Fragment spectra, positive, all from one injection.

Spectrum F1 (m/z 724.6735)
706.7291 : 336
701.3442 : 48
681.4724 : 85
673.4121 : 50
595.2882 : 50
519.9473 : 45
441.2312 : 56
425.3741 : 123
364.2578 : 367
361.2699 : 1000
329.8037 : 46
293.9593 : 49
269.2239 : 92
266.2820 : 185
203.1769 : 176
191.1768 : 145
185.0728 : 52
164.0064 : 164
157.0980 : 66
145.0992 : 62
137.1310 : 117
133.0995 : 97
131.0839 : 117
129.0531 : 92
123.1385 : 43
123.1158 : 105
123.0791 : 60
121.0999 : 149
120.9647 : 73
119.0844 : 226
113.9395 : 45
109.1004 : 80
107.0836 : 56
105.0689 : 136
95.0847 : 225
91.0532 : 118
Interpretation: Small ions: 145.0992 C11H13+, 137.1310 C10H17+, 133.0995 C10H13+, 131.0839 C10H11+, 129.0531 C6H9O3+, 123.1158 C9H15+, 123.0791 C8H11O+, 121.0999 C9H13+, 119.0844 C9H11+, 109.1004 C8H13+, 105.0689 C8H9+, 95.0847 C7H11+, 91.0532 C7H7+. No formula scored well. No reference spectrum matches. Observed at 69.1 min.

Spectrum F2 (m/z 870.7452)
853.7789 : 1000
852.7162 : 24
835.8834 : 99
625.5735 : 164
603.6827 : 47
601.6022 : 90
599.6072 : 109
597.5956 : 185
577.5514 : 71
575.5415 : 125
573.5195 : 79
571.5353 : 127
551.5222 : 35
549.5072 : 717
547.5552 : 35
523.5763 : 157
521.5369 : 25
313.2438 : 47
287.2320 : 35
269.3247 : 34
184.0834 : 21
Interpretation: Tentative composition C55H100NO6+. Observed at 69.5 min.

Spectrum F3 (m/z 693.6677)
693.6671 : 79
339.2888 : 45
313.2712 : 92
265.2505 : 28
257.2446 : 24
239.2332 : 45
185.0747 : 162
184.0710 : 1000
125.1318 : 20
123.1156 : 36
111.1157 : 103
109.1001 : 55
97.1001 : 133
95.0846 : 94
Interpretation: Small ions: 111.1157 C8H15+, 109.1001 C8H13+, 97.1001 C7H13+, 95.0846 C7H11+. No formula scored well. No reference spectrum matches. Observed at 69.4 min.

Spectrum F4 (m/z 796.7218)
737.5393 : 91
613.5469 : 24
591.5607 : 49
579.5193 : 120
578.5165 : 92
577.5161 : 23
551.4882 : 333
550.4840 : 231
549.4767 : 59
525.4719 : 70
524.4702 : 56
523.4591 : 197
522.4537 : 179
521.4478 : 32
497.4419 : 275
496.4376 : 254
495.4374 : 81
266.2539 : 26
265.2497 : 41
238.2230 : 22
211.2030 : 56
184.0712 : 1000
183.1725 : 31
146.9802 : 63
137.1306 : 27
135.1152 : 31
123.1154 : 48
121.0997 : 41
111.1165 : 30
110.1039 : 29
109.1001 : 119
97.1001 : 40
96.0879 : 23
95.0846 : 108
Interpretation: Small ions: 109.1001 C8H13+, 95.0846 C7H11+. No formula scored well. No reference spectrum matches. Observed at 69.4 min.

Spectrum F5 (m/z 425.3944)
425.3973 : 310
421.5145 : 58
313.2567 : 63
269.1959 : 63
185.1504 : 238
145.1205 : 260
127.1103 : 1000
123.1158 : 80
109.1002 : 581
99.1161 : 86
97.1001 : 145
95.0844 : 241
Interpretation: Ranked ion formulas (unconfirmed): C27H53O3+ (score 0.87, explains 75%). If right, neutral C27H52O3, [M+H]+. If C27H53O3+: fragments: 145.1205 C8H17O2+, 127.1103 C8H15O+, 123.1158 C9H15+, 109.1002 C8H13+, 99.1161 C7H15+, 97.1001 C7H13+, 95.0844 C7H11+. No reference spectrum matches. Observed at 69.3 min.

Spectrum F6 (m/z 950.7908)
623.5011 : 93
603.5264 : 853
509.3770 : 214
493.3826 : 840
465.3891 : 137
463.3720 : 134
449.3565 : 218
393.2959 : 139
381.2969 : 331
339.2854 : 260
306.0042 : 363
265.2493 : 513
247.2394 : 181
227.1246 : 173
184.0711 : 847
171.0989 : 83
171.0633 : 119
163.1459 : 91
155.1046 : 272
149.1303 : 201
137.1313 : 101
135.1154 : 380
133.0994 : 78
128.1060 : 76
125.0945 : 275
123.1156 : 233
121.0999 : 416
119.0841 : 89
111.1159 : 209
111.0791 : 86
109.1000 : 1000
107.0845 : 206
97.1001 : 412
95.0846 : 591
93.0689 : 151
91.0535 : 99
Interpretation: Small ions: 171.0633 C8H11O4+, 163.1459 C12H19+, 155.1046 C9H15O2+, 137.1313 C10H17+, 135.1154 C10H15+, 133.0994 C10H13+, 128.1060 C7H14NO+, 125.0945 C8H13O+, 123.1156 C9H15+, 121.0999 C9H13+, 119.0841 C9H11+, 111.1159 C8H15+, 111.0791 C7H11O+, 109.1000 C8H13+, 107.0845 C8H11+, 97.1001 C7H13+, 95.0846 C7H11+, 93.0689 C7H9+, 91.0535 C7H7+. No formula scored well. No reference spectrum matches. Observed at 69.5 min.

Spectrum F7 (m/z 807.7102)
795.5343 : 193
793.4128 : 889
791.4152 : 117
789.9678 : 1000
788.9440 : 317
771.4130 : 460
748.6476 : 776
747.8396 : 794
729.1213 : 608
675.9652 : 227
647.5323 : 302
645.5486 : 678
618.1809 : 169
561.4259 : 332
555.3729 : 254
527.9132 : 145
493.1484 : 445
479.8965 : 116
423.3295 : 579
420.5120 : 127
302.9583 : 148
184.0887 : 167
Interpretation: Ion formula C49H95N2O6+; adduct and structure open. This ion alone may not settle the call. Much of the strong signal is not assigned to this ion. Observed at 68.7 min.

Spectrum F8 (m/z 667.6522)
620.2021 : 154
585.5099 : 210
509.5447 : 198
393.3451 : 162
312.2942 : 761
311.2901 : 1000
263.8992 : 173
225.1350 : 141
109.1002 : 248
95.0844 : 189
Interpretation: Small ions: 109.1002 C8H13+, 95.0844 C7H11+. No formula scored well. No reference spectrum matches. Observed at 69.3 min.

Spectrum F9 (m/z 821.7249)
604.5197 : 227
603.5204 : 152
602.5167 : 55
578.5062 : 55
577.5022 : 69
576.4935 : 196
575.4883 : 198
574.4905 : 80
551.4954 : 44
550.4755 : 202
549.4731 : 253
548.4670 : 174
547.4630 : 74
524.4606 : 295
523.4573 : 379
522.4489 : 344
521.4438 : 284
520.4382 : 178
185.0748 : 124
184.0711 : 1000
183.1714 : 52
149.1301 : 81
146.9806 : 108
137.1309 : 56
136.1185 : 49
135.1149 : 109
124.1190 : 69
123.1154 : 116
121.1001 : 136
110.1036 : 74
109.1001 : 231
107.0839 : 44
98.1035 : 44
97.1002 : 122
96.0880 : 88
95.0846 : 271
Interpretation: Small ions: 137.1309 C10H17+, 135.1149 C10H15+, 123.1154 C9H15+, 121.1001 C9H13+, 109.1001 C8H13+, 97.1002 C7H13+, 95.0846 C7H11+. No formula scored well. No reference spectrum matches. Observed at 68.9 min.

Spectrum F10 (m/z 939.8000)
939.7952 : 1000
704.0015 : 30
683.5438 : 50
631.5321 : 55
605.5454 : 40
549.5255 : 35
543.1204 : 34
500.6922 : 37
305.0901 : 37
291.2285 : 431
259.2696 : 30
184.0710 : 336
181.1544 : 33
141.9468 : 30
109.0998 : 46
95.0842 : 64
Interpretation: Small ions: 109.0998 C8H13+, 95.0842 C7H11+. No formula scored well. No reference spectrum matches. Observed at 69.9 min.

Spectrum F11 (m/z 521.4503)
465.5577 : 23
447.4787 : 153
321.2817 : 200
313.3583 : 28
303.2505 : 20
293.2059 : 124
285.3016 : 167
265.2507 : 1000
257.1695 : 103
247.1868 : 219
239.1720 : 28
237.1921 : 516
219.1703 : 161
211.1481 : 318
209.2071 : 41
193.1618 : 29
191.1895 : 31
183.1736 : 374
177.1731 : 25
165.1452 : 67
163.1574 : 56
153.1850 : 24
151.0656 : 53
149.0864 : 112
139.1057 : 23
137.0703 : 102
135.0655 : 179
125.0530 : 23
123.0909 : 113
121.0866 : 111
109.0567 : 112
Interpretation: Ion formula C33H61O4+; adduct and structure open. A better scan would help confirm this. Observed at 69.5 min.

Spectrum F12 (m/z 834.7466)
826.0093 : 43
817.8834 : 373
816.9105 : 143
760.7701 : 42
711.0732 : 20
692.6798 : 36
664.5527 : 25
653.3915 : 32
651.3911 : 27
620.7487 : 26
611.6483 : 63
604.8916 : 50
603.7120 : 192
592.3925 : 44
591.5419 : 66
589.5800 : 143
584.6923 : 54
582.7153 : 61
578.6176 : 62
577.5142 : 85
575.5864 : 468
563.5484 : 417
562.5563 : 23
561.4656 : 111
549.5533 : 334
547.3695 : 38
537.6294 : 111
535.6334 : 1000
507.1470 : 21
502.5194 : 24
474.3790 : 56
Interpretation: Tentative composition C52H100NO6+. Observed at 69.9 min.

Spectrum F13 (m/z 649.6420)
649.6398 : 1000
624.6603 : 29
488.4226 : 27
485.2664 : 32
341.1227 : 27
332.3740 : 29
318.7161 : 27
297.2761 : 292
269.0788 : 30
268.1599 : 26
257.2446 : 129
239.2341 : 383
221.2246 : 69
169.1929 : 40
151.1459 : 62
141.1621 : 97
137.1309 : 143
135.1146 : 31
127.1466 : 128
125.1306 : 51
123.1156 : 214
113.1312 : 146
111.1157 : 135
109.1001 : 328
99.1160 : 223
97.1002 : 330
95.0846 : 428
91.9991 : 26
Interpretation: Ranked ion formulas (unconfirmed): C43H85O3+ (score 0.64, explains 87%). If right, neutral C43H84O3, [M+H]+. If C43H85O3+: fragments: 297.2761 C19H37O2+, 257.2446 C16H33O2+, 239.2341 C16H31O+, 221.2246 C16H29+, 169.1929 C12H25+, 151.1459 C11H19+, 141.1621 C10H21+, 137.1309 C10H17+, 135.1146 C10H15+, 127.1466 C9H19+, 125.1306 C9H17+, 123.1156 C9H15+, 113.1312 C8H17+, 111.1157 C8H15+, 109.1001 C8H13+, 99.1160 C7H15+, 97.1002 C7H13+, 95.0846 C7H11+. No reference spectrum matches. Observed at 69.3 min.

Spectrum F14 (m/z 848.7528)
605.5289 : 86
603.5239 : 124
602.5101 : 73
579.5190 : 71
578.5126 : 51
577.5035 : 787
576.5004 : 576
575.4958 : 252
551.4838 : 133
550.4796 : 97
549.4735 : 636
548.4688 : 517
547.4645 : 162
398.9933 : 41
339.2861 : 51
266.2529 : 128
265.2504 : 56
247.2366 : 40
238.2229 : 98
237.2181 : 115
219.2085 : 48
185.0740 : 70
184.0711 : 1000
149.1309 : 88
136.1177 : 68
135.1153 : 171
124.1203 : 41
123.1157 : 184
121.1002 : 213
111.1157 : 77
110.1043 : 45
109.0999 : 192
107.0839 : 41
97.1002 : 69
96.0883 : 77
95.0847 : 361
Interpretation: Small ions: 149.1309 C11H17+, 135.1153 C10H15+, 123.1157 C9H15+, 121.1002 C9H13+, 111.1157 C8H15+, 109.0999 C8H13+, 97.1002 C7H13+, 95.0847 C7H11+. No formula scored well. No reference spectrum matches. Observed at 69.6 min.

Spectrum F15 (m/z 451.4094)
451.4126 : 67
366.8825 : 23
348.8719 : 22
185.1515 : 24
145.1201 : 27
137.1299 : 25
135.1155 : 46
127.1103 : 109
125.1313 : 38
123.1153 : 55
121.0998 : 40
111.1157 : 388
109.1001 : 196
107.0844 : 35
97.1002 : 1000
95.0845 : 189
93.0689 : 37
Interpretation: Small ions: 127.1103 C8H15O+, 123.1153 C9H15+, 111.1157 C8H15+, 109.1001 C8H13+, 97.1002 C7H13+, 95.0845 C7H11+. Ranked ion formulas (unconfirmed): C29H55O3+ (score 0.46, explains 81%). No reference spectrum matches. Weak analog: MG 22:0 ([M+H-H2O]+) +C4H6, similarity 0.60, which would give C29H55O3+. Observed at 69.3 min.

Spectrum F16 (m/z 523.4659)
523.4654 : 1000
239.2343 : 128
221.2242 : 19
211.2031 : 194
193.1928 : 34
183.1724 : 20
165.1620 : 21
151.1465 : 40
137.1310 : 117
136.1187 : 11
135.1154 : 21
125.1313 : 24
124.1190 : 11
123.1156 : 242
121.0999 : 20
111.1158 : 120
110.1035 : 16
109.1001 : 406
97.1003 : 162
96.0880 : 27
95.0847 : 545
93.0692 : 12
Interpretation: Tentative composition C33H63O4+. Observed at 69.5 min.
Annotated peaks: 95.0847 C7H11+; 97.1003 C7H13+; 109.1001 C8H13+; 111.1158 C8H15+; 123.1156 C9H15+; 125.1313 C9H17+; 137.1310 C10H17+; 151.1465 C11H19+; 193.1928 C14H25+; 211.2031 C14H27O+; 239.2343 C16H31O+; 523.4654 precursor

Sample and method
Source: Homo sapiens
MS platform: LTQ Orbitrap Velos
Preparation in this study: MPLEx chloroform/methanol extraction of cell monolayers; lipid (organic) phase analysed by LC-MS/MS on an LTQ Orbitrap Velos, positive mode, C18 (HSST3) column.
Run details: strain: Calu-3; material: cultured lung cells, lipid extract; treatment: pandemic H1N1 influenza virus (Cal04); time: 24 h; method: lipidomics LC-MS/MS, positive mode, C18 column, LTQ Orbitrap Velos; extract: MPLEx chloroform/methanol, organic phase (lipids)
Dataset: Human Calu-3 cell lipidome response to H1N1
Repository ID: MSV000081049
